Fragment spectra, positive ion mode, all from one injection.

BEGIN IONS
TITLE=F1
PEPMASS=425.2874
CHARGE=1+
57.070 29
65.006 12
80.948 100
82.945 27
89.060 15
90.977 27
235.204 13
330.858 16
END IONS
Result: Best ion formula, uncertain: C24H41O6+. This scan alone may not settle the call. Retention time: 5.5 min.

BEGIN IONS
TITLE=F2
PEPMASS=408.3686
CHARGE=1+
57.070 32 C4H9+
71.086 23 C5H11+
73.029 9 C3H5O2+
80.948 21
82.945 4
83.085 4 C6H11+
85.101 19 C6H13+
89.060 100
107.070 6 C4H11O3+
126.886 4
133.086 49
195.123 75 C8H19O5+
364.378 5
391.343 10 C22H47O5+ loss of NH3
END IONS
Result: Tentatively 2-[2-[2-(2-tetradecoxyethoxy)ethoxy]ethoxy]ethanol, CCCCCCCCCCCCCCOCCOCCOCCOCCO or a related isomer (C22H46O5, [M+NH4]+). Confidence 0.68. Retention time: 5.5 min.
Ranked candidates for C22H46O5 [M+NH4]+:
  2-[2-[2-(2-tetradecoxyethoxy)ethoxy]ethoxy]ethanol, CCCCCCCCCCCCCCOCCOCCOCCOCCO: 0.68
  none of these: 0.32

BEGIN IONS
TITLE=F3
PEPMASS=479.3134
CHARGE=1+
233.190 100 C16H25O+
234.193 7
247.130 42 C13H20NaO3+
255.172 16 C16H24NaO+
479.313 53 C29H44NaO4+ precursor
END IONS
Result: Ion C29H44NaO4+, likely [M+Na]+ of C29H44O4; structure open. This scan alone may not settle the call. Confidence 0.75. Retention time: 5.5 min.

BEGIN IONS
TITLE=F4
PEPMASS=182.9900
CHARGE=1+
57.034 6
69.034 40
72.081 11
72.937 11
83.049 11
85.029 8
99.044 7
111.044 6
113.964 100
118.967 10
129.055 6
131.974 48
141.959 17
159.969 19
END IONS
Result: Reads as inorganic or metal-containing ion. This scan alone may not settle the call. Confidence 0.78. Retention time: 5.5 min.

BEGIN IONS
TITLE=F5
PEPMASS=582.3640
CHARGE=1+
57.070 38 C4H9+
177.091 5 C11H13O2+
193.122 5 C12H17O2+
217.123 11 C14H17O2+
245.117 75 C15H17O3+
246.121 6
261.109 5
273.185 8 C18H25O2+
281.295 19
282.279 52 C18H36NO+
299.306 14
301.179 100 C19H25O3+
302.185 9
537.539 10
END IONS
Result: Best ion formula, uncertain: C31H52NO9+. Another ion of the same compound would help confirm this. Confidence 0.75. Retention time: 5.5 min.

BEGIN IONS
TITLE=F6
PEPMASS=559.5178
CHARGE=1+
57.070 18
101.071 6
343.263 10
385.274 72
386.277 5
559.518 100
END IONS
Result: The ion is C34H68N2NaO2+. Another ion of the same compound would help confirm this. Retention time: 5.6 min.

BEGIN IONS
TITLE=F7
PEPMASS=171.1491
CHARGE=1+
59.061 10 C2H7N2+ loss of C7H12O
72.045 38 C3H6NO+ loss of C6H13N
83.086 11 C6H11+ loss of C3H8N2O
89.071 52 C3H9N2O+ loss of C6H10
100.112 28 C6H14N+ loss of C3H5NO
111.055 7
130.061 100
171.149 67 C9H19N2O+ precursor
END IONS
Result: Ion C9H19N2O+, likely [M+H]+ of C9H18N2O; structure open. Confidence 0.90. Retention time: 5.6 min.
Ranked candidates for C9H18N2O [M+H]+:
  3-amino-N-cyclohexylpropanamide, NCCC(=O)NC1CCCCC1: 0.21
  3-amino-N-(1-methylcyclopentyl)propanamide, CC1(NC(=O)CCN)CCCC1: 0.05
  2-amino-N-cyclohexylpropanamide, CC(N)C(=O)NC1CCCCC1: 0.03
  3-Cyclohexyl-1,1-dimethylurea, CN(C)C(=O)NC1CCCCC1: 0.03
  none of these: 0.68

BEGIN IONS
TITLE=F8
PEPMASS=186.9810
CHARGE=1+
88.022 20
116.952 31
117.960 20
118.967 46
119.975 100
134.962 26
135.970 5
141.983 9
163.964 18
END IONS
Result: Reads as inorganic or metal-containing ion. Confidence 0.80. Retention time: 5.6 min.

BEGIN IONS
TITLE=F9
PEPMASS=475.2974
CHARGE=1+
57.070 24 C4H9+
80.948 6
233.155 7
251.047 81 C12H12O4P+
252.049 5
307.109 73 C16H20O4P+ loss of C12H24
363.172 100 C20H28O4P+ loss of C8H16
364.176 9
419.236 15 C24H36O4P+ loss of C4H8
END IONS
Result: Ion C28H44O4P+, likely [M+H]+ of C28H43O4P; structure open. Likely class: Organic phosphoric acids and derivatives. Confidence 0.89. Retention time: 5.6 min.
Ranked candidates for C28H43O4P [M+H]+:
  bis(2,4-ditert-butylphenyl) hydrogen phosphate, CC(C)(C)c1ccc(OP(=O)(O)Oc2ccc(C(C)(C)C)cc2C(C)(C)C)c(C(C)(C)C)c1: 0.30
  bis(2,6-ditert-butylphenyl) hydrogen phosphate, CC(C)(C)c1cccc(C(C)(C)C)c1OP(=O)(O)Oc1c(C(C)(C)C)cccc1C(C)(C)C: 0.07
  CC(C)(C)CC(C)(C)c1ccc(OP(=O)(O)Oc2ccc(C(C)(C)CC(C)(C)C)cc2)cc1: 0.04
  bis(3,5-ditert-butylphenyl) hydrogen phosphate, CC(C)(C)c1cc(OP(=O)(O)Oc2cc(C(C)(C)C)cc(C(C)(C)C)c2)cc(C(C)(C)C)c1: 0.03
  none of these: 0.56

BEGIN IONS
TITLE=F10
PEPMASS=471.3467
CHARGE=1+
57.070 100 C4H9+
80.948 18
139.112 20 C9H15O+
167.107 61 C10H15O2+
191.107 21 C12H15O2+
233.154 12 C15H21O2+
247.170 12 C16H23O2+
248.176 21 C16H24O2+•
285.220 16 C20H29O+ loss of C10H18O3
304.239 73 C20H32O2+•
305.243 8
313.215 23 C21H29O2+ loss of C9H18O2
341.284 17 C24H37O+ loss of C6H10O3
369.280 16 C25H37O2+ loss of C5H10O2
END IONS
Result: Ion C30H47O4+, likely [M+H]+ of C30H46O4; structure open. Confidence 0.85. Retention time: 5.6 min.

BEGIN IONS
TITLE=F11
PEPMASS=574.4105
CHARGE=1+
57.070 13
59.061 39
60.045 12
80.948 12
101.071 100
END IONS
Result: Small ions: 101.071 C4H9N2O+, 60.045 C2H6NO+, 59.061 C2H7N2+, 57.070 C4H9+. Retention time: 5.6 min.

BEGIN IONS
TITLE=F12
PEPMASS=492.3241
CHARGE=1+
57.070 15 C4H9+
80.948 6
219.175 6 C15H23O+
251.047 46 C12H12O4P+
307.109 64 C16H20O4P+ loss of C12H27N
308.113 5
363.172 100 C20H28O4P+ loss of C8H19N
364.175 8
419.236 38 C24H36O4P+ loss of C4H11N
475.298 14 C28H44O4P+ loss of NH3
END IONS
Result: Tentatively bis(2,4-ditert-butylphenyl) hydrogen phosphate, CC(C)(C)c1ccc(OP(=O)(O)Oc2ccc(C(C)(C)C)cc2C(C)(C)C)c(C(C)(C)C)c1 (C28H43O4P, [M+NH4]+). Confidence 0.64. Retention time: 5.6 min.
Ranked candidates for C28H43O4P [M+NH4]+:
  bis(2,4-ditert-butylphenyl) hydrogen phosphate, CC(C)(C)c1ccc(OP(=O)(O)Oc2ccc(C(C)(C)C)cc2C(C)(C)C)c(C(C)(C)C)c1: 0.64
  bis(2,6-ditert-butylphenyl) hydrogen phosphate, CC(C)(C)c1cccc(C(C)(C)C)c1OP(=O)(O)Oc1c(C(C)(C)C)cccc1C(C)(C)C: 0.04
  bis(3,5-ditert-butylphenyl) hydrogen phosphate, CC(C)(C)c1cc(OP(=O)(O)Oc2cc(C(C)(C)C)cc(C(C)(C)C)c2)cc(C(C)(C)C)c1: 0.03
  none of these: 0.29

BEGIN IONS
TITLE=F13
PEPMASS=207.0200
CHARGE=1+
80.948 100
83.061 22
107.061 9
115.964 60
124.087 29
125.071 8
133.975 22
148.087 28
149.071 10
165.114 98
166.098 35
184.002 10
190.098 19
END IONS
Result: No confident match or formula. Retention time: 5.6 min.

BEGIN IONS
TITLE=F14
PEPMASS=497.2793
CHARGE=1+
57.070 2 C4H9+
64.978 2
73.029 1
73.065 1 C4H9O+
80.948 5
89.060 3
231.175 7 C16H23O+
233.153 2
233.191 4 C16H25O+
249.185 12
385.153 2 C20H27NaO4P+ loss of C8H16
441.217 24 C24H35NaO4P+ loss of C4H8
442.222 2
497.279 100 C28H43NaO4P+ precursor
END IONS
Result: Ion C28H43NaO4P+, likely [M+Na]+ of C28H43O4P; structure open. Another ion of the same compound would help confirm this. Confidence 0.83. Retention time: 5.6 min.

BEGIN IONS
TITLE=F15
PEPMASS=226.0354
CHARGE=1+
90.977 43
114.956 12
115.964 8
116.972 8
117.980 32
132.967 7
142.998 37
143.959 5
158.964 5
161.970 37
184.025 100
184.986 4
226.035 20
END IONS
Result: Reads as inorganic or metal-containing ion. This scan alone may not settle the call. Confidence 0.78. Retention time: 5.6 min.

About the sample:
Source given for the study: environmental samples
Mass spectrometer: Q Exactive
Preparation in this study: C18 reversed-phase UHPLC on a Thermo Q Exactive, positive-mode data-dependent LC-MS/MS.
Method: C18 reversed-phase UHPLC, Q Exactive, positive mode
Dataset: EMP 500 Metabolomics
MassIVE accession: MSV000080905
